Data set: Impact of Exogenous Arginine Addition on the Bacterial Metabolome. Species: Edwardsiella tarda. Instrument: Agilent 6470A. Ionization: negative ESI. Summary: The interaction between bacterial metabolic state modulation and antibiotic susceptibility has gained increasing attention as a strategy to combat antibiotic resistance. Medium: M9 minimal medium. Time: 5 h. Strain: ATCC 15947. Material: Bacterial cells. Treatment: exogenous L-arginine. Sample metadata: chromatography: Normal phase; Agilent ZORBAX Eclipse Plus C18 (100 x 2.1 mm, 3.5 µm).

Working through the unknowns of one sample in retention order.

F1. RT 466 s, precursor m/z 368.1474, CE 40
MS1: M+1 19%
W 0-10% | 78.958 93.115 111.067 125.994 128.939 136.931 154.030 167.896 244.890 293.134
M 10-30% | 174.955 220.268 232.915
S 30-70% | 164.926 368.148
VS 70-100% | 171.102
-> Tentatively the lipid LPE 9:1;O (C14H28NO8P, [M-H]-). A better scan would help confirm this. (p = 0.51).
Peaks:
- 78.958 O3P-
- 171.102 C9H15O3- (C5H12NO5P lost)
- 368.148 precursor

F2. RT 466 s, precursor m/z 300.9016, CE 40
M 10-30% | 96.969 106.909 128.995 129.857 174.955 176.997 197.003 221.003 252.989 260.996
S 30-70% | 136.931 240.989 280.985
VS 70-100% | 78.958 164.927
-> Reads as inorganic or metal-containing ion. (p = 0.80) The spectrum may be mixed.

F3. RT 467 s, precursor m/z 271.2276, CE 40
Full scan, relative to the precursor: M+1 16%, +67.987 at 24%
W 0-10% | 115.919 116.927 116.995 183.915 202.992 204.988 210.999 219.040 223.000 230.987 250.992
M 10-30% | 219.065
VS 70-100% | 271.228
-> Ion formula C16H31O3-; adduct and structure open. A better scan would help confirm this.

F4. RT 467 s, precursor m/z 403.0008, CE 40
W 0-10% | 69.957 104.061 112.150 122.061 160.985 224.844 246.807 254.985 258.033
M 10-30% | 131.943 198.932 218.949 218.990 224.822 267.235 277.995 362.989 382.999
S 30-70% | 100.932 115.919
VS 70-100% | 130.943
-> Reads as inorganic or metal-containing ion. (p = 0.80) The spectrum may be mixed.

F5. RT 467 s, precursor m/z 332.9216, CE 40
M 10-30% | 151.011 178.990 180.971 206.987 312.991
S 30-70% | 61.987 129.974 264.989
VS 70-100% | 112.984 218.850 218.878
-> Reads as inorganic or metal-containing ion. (p = 0.65) The spectrum may be mixed.

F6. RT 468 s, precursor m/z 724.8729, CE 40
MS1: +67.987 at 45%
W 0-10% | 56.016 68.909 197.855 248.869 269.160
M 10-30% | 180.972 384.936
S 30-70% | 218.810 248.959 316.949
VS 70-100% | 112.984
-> Reads as salt cluster ion (C11H7O18F6Na8-). (p = 0.54)

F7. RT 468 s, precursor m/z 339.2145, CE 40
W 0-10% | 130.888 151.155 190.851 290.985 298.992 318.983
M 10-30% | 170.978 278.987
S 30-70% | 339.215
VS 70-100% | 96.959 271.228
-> Ion formula probably C17H32NaO5-. Another ion of the same compound would help confirm this. The spectrum may be mixed.

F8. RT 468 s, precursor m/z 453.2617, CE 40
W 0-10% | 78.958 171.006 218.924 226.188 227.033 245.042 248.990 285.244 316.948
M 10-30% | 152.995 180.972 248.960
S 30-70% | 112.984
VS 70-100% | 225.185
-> Ion formula probably C21H42O8P-. Another ion of the same compound would help confirm this. (p = 0.84) The spectrum may be mixed.
Peaks:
- 78.958 O3P-
- 152.995 C3H6O5P-
- 225.185 C14H25O2-
- 285.244 C17H33O3- (C4H9O5P lost)

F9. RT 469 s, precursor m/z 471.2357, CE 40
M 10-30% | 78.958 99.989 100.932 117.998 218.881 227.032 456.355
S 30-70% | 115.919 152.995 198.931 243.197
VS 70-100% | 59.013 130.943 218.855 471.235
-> Ion formula probably C20H40O10P-. Another ion of the same compound would help confirm this. Some main peaks are unassigned, so the spectrum may be mixed. The spectrum may be mixed.

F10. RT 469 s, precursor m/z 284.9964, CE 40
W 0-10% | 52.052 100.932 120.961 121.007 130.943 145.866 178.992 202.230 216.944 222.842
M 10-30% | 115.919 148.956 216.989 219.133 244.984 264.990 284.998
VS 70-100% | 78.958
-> Reads as inorganic or metal-containing ion. (p = 0.80) The spectrum may be mixed.

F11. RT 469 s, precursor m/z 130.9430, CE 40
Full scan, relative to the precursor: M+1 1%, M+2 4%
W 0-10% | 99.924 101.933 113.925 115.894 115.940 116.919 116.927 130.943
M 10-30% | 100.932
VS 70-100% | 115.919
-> Reads as inorganic or metal-containing ion. (p = 0.80)

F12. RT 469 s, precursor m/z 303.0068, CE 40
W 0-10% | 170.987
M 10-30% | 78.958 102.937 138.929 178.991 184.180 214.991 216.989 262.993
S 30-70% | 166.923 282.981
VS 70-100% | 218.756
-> Reads as inorganic or metal-containing ion. (p = 0.65) The spectrum may be mixed.

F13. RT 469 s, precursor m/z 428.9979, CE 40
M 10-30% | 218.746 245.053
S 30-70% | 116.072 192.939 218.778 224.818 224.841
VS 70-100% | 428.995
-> Reads as inorganic or metal-containing ion. (p = 0.65) The spectrum may be mixed.

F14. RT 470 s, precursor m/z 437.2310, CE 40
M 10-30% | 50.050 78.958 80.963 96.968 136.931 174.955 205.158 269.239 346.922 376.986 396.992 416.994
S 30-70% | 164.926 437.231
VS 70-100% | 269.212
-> Ion formula probably C20H38O8P-. A better scan would help confirm this. The spectrum may be mixed.

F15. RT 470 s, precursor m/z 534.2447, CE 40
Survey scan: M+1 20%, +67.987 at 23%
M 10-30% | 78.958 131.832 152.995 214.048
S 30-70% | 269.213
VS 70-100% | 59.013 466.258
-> Tentatively the lipid PE 16:0 (C21H42NO8P, [M-H+HCOONa]-). Another ion of the same compound would help confirm this. (p = 0.77).
Peaks:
- 59.013 C2H3O2-
- 78.958 O3P-
- 269.213 C16H29O3-

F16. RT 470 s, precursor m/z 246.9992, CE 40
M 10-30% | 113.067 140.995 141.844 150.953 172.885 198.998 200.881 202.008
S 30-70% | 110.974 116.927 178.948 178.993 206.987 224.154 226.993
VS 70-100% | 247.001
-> Ion formula probably C8H2F7O-. Some main peaks are unassigned, so the spectrum may be mixed. The spectrum may be mixed.

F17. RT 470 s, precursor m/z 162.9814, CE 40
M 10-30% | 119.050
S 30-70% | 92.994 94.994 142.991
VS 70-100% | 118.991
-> [M-H]- of C3HF5O2; probably PFPrA, O=C(O)C(F)(F)C(F)(F)F or a near isomer. Class: Alkyl halides. (p = 0.80) The spectrum may be mixed.
Ranked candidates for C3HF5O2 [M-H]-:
- PFPrA, O=C(O)C(F)(F)C(F)(F)F, p=0.40
- other, p=0.60
Peaks:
- 92.994 C3F3- (F2O2 lost)
- 118.991 C2F5- (CO2 lost)

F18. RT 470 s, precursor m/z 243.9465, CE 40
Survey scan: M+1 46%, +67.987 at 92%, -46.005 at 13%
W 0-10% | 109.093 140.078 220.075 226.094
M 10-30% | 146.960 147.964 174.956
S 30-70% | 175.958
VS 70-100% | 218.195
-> Reads as inorganic or metal-containing ion. A better scan would help confirm this. (p = 0.78)

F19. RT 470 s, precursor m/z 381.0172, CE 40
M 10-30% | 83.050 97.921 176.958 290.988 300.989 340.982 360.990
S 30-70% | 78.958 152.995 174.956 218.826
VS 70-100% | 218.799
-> Reads as inorganic or metal-containing ion. (p = 0.65) The spectrum may be mixed.
